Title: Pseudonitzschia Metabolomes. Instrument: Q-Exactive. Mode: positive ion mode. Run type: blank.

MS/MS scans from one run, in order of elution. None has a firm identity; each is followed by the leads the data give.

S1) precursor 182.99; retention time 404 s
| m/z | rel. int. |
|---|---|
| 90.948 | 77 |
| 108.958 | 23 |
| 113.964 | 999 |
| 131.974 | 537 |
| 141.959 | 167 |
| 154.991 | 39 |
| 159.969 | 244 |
Likely inorganic or metal-containing ion. Confidence 0.80.

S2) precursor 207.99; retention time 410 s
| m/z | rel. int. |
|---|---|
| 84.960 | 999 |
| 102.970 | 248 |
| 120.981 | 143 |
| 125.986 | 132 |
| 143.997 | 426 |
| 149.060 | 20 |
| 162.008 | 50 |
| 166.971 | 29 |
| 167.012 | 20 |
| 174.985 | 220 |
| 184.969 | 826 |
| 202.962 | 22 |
Likely inorganic or metal-containing ion. Confidence 0.80.

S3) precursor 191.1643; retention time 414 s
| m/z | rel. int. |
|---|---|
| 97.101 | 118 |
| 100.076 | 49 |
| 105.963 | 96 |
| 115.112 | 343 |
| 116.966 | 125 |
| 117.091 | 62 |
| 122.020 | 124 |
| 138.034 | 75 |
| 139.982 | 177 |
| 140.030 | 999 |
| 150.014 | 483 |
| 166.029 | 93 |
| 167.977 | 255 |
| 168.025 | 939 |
No confident match or formula.

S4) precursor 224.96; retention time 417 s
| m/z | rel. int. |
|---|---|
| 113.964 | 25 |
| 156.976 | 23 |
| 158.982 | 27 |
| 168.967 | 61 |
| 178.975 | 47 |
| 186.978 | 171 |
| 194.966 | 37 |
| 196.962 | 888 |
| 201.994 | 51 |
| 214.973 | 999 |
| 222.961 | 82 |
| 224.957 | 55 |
Likely inorganic or metal-containing ion. Confidence 0.80.

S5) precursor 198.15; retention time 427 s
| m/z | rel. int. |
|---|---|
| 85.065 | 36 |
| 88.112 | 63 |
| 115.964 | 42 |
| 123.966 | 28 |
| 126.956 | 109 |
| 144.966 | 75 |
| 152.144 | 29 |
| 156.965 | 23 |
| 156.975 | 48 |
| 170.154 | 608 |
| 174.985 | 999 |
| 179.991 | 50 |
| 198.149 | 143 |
Not annotated.

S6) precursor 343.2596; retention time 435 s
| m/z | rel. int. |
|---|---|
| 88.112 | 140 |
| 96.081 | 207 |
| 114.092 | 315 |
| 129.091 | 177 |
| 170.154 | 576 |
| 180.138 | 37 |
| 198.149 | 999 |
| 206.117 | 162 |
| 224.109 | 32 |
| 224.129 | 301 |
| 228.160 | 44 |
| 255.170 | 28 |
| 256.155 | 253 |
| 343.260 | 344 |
No confident match or formula.

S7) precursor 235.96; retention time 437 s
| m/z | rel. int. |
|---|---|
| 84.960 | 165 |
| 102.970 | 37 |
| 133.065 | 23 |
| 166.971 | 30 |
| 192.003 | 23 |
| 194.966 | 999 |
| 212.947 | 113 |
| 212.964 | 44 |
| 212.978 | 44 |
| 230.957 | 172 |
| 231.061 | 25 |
Likely inorganic or metal-containing ion. Confidence 0.80.

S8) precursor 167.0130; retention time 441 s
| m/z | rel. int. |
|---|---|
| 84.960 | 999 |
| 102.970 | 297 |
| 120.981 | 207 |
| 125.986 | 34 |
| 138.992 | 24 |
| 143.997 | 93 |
Likely inorganic or metal-containing ion. Confidence 0.80.

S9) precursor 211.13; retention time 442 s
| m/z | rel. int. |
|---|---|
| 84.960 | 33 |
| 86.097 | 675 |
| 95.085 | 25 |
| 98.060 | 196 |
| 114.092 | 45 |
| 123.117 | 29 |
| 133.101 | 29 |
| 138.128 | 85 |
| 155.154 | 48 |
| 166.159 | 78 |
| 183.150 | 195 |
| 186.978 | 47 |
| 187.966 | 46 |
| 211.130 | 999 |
No annotation.

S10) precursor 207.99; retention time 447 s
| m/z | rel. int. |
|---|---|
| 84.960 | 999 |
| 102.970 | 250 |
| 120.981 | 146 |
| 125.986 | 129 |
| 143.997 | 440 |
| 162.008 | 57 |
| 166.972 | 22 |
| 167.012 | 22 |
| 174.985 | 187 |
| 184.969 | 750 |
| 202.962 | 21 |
Likely inorganic or metal-containing ion. Confidence 0.80.

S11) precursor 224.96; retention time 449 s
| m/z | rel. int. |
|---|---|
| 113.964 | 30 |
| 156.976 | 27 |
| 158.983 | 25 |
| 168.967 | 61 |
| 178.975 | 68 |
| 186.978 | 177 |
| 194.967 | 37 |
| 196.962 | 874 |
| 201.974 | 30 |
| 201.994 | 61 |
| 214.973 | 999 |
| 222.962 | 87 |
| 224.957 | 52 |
Likely inorganic or metal-containing ion. Confidence 0.80.

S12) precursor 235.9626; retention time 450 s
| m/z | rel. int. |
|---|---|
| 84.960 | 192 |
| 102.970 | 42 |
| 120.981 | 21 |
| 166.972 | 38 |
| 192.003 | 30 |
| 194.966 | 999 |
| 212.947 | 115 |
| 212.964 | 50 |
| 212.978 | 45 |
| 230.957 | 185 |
Likely inorganic or metal-containing ion. Confidence 0.80.

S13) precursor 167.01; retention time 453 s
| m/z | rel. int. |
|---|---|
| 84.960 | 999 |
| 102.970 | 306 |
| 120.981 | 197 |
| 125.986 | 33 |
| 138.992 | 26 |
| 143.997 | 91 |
Probably not a sample metabolite as such: calcium adduct ion, CaC3H8N2O2Na+. Confidence 0.86.

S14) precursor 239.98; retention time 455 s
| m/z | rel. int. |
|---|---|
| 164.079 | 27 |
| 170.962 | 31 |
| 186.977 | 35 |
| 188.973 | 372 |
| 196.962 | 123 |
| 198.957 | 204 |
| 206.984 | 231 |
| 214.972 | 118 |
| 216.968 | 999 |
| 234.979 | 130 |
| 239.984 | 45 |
Likely inorganic or metal-containing ion. Confidence 0.80.

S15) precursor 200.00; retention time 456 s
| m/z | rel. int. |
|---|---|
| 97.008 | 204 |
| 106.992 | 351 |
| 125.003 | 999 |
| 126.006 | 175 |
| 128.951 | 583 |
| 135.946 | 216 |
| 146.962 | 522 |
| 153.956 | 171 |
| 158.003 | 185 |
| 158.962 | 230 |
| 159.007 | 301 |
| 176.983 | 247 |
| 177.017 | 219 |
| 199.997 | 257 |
Likely inorganic or metal-containing ion. Confidence 0.80.

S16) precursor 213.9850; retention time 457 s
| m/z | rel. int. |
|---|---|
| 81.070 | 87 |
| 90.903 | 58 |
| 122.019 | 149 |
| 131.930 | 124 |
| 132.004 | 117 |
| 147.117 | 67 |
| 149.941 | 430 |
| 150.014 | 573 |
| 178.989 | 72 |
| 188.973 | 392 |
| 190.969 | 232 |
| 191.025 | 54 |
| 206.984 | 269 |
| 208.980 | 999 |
Likely inorganic or metal-containing ion. Confidence 0.80.

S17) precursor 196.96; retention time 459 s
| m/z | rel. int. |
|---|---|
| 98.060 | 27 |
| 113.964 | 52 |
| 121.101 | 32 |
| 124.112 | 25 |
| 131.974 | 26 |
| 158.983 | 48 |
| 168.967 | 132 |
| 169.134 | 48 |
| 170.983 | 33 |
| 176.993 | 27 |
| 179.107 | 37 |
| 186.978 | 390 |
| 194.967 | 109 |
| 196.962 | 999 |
Likely inorganic or metal-containing ion. Confidence 0.80.

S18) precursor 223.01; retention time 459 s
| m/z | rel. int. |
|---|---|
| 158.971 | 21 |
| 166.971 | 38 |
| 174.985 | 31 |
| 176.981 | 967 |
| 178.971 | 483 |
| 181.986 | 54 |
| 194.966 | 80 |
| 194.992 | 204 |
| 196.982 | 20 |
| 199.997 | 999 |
Likely inorganic or metal-containing ion. Confidence 0.80.

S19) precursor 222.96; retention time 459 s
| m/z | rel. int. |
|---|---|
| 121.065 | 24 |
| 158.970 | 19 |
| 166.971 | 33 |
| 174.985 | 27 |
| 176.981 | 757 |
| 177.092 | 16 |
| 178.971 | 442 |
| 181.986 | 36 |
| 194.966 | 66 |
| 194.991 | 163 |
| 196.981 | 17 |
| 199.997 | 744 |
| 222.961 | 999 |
Likely inorganic or metal-containing ion. This scan alone may not settle the call. Confidence 0.78.

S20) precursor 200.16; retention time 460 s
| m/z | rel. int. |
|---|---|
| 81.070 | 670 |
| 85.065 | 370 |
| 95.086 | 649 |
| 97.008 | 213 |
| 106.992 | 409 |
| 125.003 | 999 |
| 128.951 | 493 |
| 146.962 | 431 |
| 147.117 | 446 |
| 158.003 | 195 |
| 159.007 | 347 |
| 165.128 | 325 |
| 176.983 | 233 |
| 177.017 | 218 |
No confident match or formula.

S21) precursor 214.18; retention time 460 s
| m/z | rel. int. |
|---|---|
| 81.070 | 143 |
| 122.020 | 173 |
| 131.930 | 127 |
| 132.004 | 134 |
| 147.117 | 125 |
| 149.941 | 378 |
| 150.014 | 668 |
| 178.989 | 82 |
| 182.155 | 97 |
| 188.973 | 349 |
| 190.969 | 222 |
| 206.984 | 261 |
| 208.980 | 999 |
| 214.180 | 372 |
Unknown.

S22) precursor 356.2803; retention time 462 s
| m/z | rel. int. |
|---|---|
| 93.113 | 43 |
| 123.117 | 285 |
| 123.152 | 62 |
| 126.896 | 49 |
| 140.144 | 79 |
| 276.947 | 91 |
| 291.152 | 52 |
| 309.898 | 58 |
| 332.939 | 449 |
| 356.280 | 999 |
Unassigned.

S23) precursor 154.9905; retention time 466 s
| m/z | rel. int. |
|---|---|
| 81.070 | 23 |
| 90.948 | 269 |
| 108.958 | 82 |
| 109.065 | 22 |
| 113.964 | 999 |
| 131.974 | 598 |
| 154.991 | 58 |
Likely inorganic or metal-containing ion. Confidence 0.80.

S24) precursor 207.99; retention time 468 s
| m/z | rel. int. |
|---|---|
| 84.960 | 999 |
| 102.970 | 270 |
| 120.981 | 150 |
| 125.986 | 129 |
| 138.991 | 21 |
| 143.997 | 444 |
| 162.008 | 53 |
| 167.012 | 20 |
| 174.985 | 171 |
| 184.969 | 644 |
Likely inorganic or metal-containing ion. Confidence 0.80.

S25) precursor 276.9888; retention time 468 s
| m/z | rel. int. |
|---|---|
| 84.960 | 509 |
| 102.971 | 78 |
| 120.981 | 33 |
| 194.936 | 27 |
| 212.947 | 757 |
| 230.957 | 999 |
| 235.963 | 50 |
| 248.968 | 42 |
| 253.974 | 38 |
Likely inorganic or metal-containing ion. Confidence 0.80.

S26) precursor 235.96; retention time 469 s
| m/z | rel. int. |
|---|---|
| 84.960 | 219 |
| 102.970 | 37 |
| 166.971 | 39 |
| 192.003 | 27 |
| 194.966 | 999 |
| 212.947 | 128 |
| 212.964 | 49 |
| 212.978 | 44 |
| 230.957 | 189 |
Likely inorganic or metal-containing ion. Confidence 0.80.

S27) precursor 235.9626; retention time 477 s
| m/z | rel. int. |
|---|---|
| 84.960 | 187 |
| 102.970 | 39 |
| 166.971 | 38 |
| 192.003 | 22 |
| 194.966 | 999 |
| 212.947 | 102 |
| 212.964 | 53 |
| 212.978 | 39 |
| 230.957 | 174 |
Likely inorganic or metal-containing ion. Confidence 0.80.

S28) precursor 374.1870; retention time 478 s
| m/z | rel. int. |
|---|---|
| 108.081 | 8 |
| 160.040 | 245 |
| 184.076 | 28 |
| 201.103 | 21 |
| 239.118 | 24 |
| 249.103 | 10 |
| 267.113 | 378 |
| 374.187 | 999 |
Unassigned.

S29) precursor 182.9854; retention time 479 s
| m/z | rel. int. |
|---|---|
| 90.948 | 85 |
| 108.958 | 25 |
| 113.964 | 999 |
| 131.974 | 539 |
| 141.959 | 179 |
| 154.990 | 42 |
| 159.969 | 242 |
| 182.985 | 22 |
Likely inorganic or metal-containing ion. Confidence 0.80.
